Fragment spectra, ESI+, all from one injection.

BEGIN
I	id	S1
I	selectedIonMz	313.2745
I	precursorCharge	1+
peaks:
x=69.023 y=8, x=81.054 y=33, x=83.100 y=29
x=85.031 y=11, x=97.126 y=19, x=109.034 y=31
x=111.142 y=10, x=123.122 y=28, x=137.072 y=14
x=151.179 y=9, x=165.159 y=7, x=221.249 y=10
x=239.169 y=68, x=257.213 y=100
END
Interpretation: The ion is C19H37O3+. May be an in-source fragment. Some main peaks are unassigned, so the spectrum may be mixed. RT 1404 s.

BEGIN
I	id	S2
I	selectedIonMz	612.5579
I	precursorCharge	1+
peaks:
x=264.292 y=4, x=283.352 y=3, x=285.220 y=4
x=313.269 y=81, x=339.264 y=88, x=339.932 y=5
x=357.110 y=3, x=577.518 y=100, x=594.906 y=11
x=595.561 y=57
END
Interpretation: Ion C37H74NO5+, likely [M+NH4]+ of C37H70O5; structure open. Some main peaks are unassigned, so the spectrum may be mixed. RT 1404 s.

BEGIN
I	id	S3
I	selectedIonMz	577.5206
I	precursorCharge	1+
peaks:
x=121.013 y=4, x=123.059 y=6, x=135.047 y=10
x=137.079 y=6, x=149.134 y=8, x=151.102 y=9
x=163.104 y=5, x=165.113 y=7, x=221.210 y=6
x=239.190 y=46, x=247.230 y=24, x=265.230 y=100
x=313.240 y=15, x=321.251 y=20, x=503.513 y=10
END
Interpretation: Best ion formula, uncertain: C37H69O4+. Some main peaks are unassigned, so the spectrum may be mixed. RT 1404 s.

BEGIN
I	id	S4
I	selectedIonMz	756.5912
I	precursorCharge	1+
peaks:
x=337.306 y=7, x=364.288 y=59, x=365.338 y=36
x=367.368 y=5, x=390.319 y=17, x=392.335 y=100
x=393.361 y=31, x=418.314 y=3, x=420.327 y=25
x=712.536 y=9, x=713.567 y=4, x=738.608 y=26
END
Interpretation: Best ion formula, uncertain: C43H83NO7P+. A better scan would help confirm this. RT 1405 s.

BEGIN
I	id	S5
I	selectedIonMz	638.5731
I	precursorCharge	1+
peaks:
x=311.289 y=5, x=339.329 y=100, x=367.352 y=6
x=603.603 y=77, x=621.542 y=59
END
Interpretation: Reads as inorganic or metal-containing ion. RT 1409 s.

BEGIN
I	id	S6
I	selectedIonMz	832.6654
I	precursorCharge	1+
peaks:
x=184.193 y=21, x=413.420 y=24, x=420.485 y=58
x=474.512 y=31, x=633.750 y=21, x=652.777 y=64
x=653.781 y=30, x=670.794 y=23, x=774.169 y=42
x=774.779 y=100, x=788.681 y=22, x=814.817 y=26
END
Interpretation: Best ion formula, uncertain: C48H91NNaO8+. Another ion of the same compound would help confirm this. RT 1416 s.

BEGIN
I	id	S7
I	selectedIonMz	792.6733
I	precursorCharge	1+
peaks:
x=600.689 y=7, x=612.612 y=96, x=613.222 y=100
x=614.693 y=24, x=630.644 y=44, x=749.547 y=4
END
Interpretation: Best ion formula, uncertain: C48H90NO7+. RT 1419 s.

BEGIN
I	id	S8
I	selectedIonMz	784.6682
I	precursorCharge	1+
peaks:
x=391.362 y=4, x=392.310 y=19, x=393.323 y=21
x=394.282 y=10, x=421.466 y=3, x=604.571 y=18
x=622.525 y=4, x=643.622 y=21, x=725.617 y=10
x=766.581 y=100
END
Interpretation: Best ion formula, uncertain: C46H90NO8+. A better scan would help confirm this. Some main peaks are unassigned, so the spectrum may be mixed. RT 1420 s.

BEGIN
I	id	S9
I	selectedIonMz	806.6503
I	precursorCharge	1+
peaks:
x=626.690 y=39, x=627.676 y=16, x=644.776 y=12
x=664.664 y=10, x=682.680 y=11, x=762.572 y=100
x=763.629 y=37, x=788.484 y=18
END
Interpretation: Best ion formula, uncertain: C46H89NNaO8+. Another ion of the same compound would help confirm this. RT 1421 s.

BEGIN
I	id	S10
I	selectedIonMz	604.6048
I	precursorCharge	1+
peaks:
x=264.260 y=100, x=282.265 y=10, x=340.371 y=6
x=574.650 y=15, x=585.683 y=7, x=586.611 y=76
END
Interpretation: The ion is C40H78NO2+. A better scan would help confirm this. Some main peaks are unassigned, so the spectrum may be mixed. RT 1424 s.

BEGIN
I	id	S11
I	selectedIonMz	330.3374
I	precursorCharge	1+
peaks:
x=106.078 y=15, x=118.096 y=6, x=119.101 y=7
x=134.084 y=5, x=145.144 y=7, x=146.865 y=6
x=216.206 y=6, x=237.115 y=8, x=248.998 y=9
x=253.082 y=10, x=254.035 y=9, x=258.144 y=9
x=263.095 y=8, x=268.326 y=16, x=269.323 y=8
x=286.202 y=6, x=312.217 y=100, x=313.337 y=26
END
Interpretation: Best ion formula, uncertain: C20H44NO2+. Some main peaks are unassigned, so the spectrum may be mixed. RT 1425 s.

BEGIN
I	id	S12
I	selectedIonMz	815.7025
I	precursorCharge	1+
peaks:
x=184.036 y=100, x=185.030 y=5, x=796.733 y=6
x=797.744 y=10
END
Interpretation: Best ion formula, uncertain: C47H96N2O6P+. RT 1427 s.

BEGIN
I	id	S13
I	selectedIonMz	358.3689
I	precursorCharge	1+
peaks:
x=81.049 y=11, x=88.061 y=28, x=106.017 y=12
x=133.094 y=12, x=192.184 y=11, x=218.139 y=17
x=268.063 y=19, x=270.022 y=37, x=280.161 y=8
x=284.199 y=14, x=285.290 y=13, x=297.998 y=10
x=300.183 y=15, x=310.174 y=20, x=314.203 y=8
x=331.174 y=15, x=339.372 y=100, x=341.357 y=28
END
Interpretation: Best ion formula, uncertain: C22H48NO2+. RT 1428 s.

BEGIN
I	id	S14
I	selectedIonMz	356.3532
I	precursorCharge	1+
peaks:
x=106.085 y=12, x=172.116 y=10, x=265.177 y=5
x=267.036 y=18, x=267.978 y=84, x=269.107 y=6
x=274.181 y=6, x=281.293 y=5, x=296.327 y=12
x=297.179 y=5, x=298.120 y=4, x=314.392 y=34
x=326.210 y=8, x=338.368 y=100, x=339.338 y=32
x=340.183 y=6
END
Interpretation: The ion is C22H46NO2+. Some main peaks are unassigned, so the spectrum may be mixed. RT 1428 s.

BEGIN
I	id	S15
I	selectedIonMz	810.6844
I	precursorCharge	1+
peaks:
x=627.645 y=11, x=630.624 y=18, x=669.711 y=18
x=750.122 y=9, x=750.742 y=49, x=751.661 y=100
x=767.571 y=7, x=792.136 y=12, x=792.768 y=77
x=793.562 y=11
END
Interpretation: Best ion formula, uncertain: C48H92NO8+. RT 1430 s.

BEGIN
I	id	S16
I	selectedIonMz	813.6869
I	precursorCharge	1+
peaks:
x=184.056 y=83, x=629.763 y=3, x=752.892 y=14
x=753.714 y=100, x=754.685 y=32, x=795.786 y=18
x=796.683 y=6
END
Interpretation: Best ion formula, uncertain: C47H94N2O6P+. A better scan would help confirm this. RT 1432 s.

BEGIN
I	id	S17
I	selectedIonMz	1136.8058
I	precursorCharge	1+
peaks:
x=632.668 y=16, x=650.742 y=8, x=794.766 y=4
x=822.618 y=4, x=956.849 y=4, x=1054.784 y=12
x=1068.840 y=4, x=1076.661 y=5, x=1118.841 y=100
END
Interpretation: Best ion formula, uncertain: C60H114NO18+. A better scan would help confirm this. Some main peaks are unassigned, so the spectrum may be mixed. RT 1433 s.

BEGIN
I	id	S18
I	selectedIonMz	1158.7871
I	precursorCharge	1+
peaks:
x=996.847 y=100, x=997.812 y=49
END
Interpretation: Best ion formula, uncertain: C60H113NNaO18+. Another ion of the same compound would help confirm this. RT 1434 s.

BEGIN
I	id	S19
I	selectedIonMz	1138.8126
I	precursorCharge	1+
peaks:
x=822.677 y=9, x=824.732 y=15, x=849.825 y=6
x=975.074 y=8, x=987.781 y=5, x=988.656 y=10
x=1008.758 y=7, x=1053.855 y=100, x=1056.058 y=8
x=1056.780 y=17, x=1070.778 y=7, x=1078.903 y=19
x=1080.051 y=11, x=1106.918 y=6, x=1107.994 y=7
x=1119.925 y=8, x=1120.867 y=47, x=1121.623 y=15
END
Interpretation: Best ion formula, uncertain: C60H114NO18+. What was isolated is the M+2 isotope of that ion. RT 1436 s.

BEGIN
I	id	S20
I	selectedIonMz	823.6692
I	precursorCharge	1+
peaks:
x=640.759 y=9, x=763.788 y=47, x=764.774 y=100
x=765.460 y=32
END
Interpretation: The ion is C46H93N2NaO6P+. A better scan would help confirm this. Some main peaks are unassigned, so the spectrum may be mixed. RT 1439 s.

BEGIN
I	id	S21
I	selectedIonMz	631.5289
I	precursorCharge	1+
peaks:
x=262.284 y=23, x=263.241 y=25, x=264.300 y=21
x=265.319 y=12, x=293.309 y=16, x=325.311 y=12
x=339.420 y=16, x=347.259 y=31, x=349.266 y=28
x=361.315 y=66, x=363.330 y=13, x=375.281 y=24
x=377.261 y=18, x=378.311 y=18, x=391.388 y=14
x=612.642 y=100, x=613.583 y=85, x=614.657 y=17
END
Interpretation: Best ion formula, uncertain: C38H72NaO5+. Another ion of the same compound would help confirm this. RT 1442 s.

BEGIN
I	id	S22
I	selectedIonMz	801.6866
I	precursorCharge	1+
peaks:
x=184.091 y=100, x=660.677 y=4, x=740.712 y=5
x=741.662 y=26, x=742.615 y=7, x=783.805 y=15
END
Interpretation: Best ion formula, uncertain: C46H94N2O6P+. Some main peaks are unassigned, so the spectrum may be mixed. RT 1443 s.

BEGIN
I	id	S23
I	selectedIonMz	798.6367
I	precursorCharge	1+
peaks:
x=146.982 y=61 = C2H5NaO4P+, x=593.588 y=61 = C39H77O3+, x=615.570 y=19 = C39H76NaO3+
x=739.563 y=100 = C41H81NaO7P+ loss of C3H9N
END
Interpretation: Probably PC O-36:0, C44H90NO7P, as [M+Na]+. RT 1444 s.

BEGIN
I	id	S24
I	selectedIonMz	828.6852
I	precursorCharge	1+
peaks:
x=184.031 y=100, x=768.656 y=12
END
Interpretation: Ion C48H95NO7P+, likely [M+H]+ of C48H94NO7P; structure open. A better scan would help confirm this. RT 1445 s.

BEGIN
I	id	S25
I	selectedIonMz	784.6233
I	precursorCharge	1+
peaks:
x=339.370 y=21, x=364.343 y=9, x=367.406 y=7
x=390.373 y=100 = C26H48NO+, x=392.384 y=3, x=395.424 y=34 = C27H55O+
x=418.360 y=24, x=421.469 y=6, x=474.463 y=20
x=643.814 y=3, x=724.628 y=5, x=725.620 y=4
x=740.694 y=11, x=766.690 y=32
END
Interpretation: Tentatively the lipid PE 40:1 (C45H88NO8P, [M+H-H2O]+). RT 1446 s.

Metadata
Organism: Homo sapiens
Mass spectrometer: LTQ Orbitrap Velos
Sample: time: 48 h; material: cells; strain: HEK293T; treatment: viral protein S plasmid
Title: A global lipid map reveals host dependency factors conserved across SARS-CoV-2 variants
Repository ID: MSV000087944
